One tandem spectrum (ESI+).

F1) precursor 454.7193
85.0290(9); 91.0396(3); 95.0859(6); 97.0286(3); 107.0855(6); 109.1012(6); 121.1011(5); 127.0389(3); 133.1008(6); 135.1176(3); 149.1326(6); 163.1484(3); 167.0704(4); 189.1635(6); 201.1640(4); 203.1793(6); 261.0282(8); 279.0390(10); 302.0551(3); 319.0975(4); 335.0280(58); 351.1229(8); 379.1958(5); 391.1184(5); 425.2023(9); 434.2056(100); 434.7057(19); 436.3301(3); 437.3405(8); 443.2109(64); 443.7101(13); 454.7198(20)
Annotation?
By mass alone: 149.1326 C11H17+, 133.1008 C10H13+, 121.1011 C9H13+, 109.1012 C8H13+, 107.0855 C8H11+, 95.0859 C7H11+, 85.0290 C4H5O2+. Formula: undetermined. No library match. Retention 5.6 min.

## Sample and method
Organism or sample type: Pueraria montana
MS platform: Orbitrap Fusion
This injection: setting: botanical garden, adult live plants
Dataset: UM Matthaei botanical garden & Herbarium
Keywords: Plant peptides
